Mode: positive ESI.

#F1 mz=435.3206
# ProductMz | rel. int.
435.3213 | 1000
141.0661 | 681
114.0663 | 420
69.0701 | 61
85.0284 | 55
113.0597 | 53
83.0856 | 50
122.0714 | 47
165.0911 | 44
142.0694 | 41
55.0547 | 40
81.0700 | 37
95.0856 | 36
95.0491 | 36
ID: Low-mass fragments fit 141.0661 C6H9N2O2+, 114.0663 C4H8N3O+, 69.0701 C5H9+. RT 5.2 min.

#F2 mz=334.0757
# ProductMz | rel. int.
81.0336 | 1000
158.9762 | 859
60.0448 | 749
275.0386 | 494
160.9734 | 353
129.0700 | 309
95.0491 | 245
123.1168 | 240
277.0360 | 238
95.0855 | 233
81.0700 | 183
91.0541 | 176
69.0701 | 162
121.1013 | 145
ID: Likely formula C18H17Cl2NO ([M+H]+, ion C18H18Cl2NO+). RT 5.2 min.
Candidates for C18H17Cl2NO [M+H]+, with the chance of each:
- CC(=O)NC1CCC(c2ccc(Cl)c(Cl)c2)c2ccccc21 0.38
- CC(=O)NC1CCC(c2cccc(Cl)c2Cl)c2ccccc21 0.10
- CN(C=O)C1CCC(c2ccc(Cl)c(Cl)c2)c2ccccc21 0.06
- other 0.46

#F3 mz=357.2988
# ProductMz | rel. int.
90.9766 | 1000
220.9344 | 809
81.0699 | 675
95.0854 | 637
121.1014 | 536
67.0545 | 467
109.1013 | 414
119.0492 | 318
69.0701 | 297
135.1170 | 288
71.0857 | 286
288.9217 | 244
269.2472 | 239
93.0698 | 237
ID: Tentative composition C21H41O4+. RT 5.2 min.

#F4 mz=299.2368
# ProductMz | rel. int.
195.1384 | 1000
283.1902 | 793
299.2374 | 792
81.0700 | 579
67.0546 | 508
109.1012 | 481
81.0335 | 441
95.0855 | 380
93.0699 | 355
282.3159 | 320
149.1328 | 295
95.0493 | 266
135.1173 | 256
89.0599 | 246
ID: Ion formula C21H31O+; adduct and structure open. RT 5.3 min.

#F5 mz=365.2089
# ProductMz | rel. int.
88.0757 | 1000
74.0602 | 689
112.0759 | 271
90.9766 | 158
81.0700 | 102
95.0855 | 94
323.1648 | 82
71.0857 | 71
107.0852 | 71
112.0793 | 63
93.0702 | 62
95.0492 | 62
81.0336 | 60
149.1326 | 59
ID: Ion formula C19H34KO4+; adduct and structure open. This ion alone may not settle the call. Some main peaks are unassigned, so the spectrum may be mixed. RT 5.3 min.

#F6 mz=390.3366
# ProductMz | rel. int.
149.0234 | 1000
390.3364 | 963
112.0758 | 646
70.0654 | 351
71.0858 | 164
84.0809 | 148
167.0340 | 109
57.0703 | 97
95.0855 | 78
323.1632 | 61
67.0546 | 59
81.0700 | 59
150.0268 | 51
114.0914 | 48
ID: Low-mass fragments fit 112.0758 C6H10NO+, 71.0858 C5H11+, 70.0654 C4H8N+. Commonly read as 70.0654 (proline immonium), though other structures fit. RT 5.3 min.

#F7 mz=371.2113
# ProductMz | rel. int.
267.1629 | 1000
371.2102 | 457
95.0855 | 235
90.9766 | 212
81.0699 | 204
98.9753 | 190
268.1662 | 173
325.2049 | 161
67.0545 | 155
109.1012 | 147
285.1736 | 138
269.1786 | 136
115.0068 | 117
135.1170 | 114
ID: Low-mass fragments fit 95.0855 C7H11+, 81.0699 C6H9+, 67.0545 C5H7+. RT 5.3 min.

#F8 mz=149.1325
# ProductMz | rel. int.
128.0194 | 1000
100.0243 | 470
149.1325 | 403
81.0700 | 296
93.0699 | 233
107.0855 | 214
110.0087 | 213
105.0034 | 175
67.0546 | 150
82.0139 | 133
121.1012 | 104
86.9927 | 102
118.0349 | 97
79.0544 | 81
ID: Ion formula C11H17+; adduct and structure open. May be an in-source fragment. Some main peaks are unassigned, so the spectrum may be mixed. RT 5.3 min.

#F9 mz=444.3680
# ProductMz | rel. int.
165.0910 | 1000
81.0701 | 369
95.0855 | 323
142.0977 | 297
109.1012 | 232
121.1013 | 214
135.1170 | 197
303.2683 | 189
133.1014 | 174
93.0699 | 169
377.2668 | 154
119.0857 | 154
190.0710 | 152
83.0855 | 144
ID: Probably CAR 18:0;O, C25H49NO5, as [M+H]+. A better scan would help confirm this. RT 5.4 min.

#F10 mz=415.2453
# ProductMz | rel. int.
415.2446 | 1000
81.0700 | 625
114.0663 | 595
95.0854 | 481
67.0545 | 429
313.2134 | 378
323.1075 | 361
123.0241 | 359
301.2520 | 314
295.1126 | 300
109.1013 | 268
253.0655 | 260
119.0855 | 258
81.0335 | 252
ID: Tentative composition C23H36NaO5+. RT 5.5 min.

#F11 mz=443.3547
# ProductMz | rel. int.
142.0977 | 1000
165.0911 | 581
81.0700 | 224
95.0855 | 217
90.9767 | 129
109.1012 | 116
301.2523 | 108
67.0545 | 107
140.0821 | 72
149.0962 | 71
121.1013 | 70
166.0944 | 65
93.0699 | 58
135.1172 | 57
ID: Low-mass fragments fit 165.0911 C10H13O2+, 142.0977 C6H12N3O+, 81.0700 C6H9+. RT 5.5 min.

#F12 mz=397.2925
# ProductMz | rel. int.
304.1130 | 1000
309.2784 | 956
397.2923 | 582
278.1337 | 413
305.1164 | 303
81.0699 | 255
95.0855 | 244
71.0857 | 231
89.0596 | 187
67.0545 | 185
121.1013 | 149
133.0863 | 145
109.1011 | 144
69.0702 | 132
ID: Tentative composition C21H42NaO5+. This ion alone may not settle the call. RT 5.5 min.

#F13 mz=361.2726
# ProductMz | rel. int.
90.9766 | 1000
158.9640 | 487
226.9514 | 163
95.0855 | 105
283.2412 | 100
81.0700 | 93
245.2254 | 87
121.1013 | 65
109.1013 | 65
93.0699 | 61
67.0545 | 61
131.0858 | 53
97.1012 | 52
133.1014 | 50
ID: Tentative composition C23H37O3+. This ion alone may not settle the call. Some main peaks are unassigned, so the spectrum may be mixed. RT 5.6 min.

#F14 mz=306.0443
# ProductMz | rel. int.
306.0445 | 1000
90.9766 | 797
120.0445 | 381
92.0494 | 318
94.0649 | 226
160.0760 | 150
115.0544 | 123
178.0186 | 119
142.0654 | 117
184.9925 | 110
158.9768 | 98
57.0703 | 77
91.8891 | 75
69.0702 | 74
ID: Likely formula C16H13Cl2NO ([M+H]+, ion C16H14Cl2NO+). RT 5.6 min.

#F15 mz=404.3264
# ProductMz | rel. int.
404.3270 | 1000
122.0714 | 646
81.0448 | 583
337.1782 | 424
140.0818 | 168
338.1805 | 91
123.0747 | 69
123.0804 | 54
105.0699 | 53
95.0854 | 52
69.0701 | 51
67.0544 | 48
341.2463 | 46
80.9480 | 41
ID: Likely formula C24H41N3O2 ([M+H]+, ion C24H42N3O2+). RT 5.6 min.
Candidates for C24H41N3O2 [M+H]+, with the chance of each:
- CCCCCCCCC=CCCCCCCCC(=O)OCc1cnc(C)nc1N (in silico) 0.18
- other 0.82

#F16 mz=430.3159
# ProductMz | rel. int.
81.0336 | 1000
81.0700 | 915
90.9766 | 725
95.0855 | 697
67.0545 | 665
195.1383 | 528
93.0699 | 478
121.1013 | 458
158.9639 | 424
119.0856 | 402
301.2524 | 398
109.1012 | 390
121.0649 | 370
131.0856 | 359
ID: Likely formula C23H40O6 ([M+NH4]+, ion C23H44NO6+). RT 5.6 min.

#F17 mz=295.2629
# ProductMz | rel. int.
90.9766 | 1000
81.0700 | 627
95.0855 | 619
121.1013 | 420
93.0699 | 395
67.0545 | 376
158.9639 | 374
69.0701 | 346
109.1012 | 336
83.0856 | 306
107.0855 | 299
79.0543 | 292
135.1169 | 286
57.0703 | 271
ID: Ion formula C19H35O2+; adduct and structure open. RT 5.6 min.

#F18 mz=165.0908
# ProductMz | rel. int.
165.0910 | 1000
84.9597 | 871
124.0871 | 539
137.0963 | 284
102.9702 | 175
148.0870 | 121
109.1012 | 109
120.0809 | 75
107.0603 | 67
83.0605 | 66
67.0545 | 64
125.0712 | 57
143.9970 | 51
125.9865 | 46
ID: Likely formula C10H12O2 ([M+H]+, ion C10H13O2+). RT 6.0 min.

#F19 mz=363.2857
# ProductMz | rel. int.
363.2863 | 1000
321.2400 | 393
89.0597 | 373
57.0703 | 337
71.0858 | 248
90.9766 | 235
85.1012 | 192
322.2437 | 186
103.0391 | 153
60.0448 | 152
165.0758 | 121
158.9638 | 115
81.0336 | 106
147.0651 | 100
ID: Likely formula C21H40O3 ([M+Na]+, ion C21H40NaO3+). This ion alone may not settle the call. RT 6.1 min.

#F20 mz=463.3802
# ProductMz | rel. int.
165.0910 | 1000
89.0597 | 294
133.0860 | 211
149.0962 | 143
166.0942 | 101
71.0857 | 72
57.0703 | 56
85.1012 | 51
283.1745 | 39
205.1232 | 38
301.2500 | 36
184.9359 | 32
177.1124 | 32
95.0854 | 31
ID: Low-mass fragments fit 165.0910 C10H13O2+, 133.0860 C6H13O3+, 89.0597 C4H9O2+. Commonly read as 133.0860 (polyethylene glycol unit), 89.0597 (polyethylene glycol unit), though other structures fit. RT 6.3 min.

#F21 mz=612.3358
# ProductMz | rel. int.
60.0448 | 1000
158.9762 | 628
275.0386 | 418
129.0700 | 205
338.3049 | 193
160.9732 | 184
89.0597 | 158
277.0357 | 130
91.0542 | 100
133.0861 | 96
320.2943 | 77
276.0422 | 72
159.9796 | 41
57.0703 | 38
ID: Low-mass fragments fit 129.0700 C10H9+, 89.0597 C4H9O2+, 60.0448 C2H6NO+. Commonly read as 89.0597 (polyethylene glycol unit), though other structures fit. RT 6.3 min.

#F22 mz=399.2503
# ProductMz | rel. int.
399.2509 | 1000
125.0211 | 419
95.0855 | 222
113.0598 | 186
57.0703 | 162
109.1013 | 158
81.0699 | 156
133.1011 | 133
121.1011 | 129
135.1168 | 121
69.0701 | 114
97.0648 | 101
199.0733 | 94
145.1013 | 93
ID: Tentative composition C23H36NaO4+. RT 6.4 min.

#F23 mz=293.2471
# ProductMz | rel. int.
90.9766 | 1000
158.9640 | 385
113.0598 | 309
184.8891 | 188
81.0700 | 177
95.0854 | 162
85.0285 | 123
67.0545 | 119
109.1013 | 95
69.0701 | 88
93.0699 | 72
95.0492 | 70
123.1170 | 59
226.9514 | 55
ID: Tentative composition C19H33O2+. Some main peaks are unassigned, so the spectrum may be mixed. RT 6.4 min.

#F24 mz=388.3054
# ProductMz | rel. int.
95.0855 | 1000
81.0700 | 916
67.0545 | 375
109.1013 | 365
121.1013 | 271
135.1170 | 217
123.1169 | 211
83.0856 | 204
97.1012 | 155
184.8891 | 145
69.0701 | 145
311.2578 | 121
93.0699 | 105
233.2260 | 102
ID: [M+NH4]+ of C21H38O5; a weak lead is 1,4r-diacetoxy-2r-hydroxy-n-heptadeca-16-ene, C=CCCCCCCCCCCCC(CC(O)COC(C)=O)OC(C)=O or something close to it. RT 6.4 min.
Candidates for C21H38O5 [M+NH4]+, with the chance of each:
- 1,4r-diacetoxy-2r-hydroxy-n-heptadeca-16-ene, C=CCCCCCCCCCCCC(CC(O)COC(C)=O)OC(C)=O 0.23
- 1,2r-diacetoxy-4r-hydroxy-n-heptadeca-16-ene, C=CCCCCCCCCCCCC(O)CC(COC(C)=O)OC(C)=O 0.10
- [(2R,4R)-2-acetyloxy-1-hydroxyheptadec-16-en-4-yl] acetate, C=CCCCCCCCCCCCC(CC(CO)OC(C)=O)OC(C)=O 0.06
- other 0.61

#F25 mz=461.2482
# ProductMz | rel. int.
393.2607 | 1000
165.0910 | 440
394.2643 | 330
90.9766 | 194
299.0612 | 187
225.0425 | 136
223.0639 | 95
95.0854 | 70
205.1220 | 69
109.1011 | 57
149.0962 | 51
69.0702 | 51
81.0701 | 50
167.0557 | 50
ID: Low-mass fragments fit 165.0910 C10H13O2+, 109.1011 C8H13+, 95.0854 C7H11+. RT 6.4 min.

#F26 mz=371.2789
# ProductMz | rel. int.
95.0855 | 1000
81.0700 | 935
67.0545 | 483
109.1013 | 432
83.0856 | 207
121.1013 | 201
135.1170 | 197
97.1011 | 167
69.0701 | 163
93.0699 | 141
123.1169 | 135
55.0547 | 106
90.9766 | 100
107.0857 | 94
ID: Likely formula C21H38O5 ([M+H]+, ion C21H39O5+). Class: Fatty Acyls. RT 6.5 min.

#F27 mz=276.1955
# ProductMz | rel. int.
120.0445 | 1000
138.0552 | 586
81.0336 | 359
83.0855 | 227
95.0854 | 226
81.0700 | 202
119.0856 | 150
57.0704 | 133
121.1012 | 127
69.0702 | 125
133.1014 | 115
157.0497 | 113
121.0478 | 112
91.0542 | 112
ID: [M+H]+ of C17H25NO2; best candidate, uncertain: Menthyl anthranilate, CC1CCC(C(C)C)C(OC(=O)c2ccccc2N)C1. RT 6.6 min.
Candidates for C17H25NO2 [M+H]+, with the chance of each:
- Menthyl anthranilate, CC1CCC(C(C)C)C(OC(=O)c2ccccc2N)C1 0.67
- Citronellyl anthranilate, CC(C)=CCCC(C)CCOC(=O)c1ccccc1N 0.12
- other 0.21

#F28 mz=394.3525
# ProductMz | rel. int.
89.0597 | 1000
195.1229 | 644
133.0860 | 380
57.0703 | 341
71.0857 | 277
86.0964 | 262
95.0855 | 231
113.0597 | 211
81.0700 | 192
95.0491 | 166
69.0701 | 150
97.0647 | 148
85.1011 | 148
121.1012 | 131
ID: Tentative composition C21H48NO5+. RT 6.7 min.

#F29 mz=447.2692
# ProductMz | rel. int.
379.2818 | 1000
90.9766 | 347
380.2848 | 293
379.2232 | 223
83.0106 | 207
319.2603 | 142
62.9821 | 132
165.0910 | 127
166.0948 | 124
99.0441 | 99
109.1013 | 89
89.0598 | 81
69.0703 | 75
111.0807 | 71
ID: Low-mass fragments fit 165.0910 C10H13O2+, 109.1013 C8H13+, 99.0441 C5H7O2+. RT 6.7 min.

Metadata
Species: Homo sapiens
Mass spectrometer: Q Exactive
Preparation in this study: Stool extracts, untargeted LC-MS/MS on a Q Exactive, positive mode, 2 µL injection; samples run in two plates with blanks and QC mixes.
Method: positive mode, Q Exactive
Clinical group: schizophrenia
Material: stool
Data set: Schizophrenia and aging study
MassIVE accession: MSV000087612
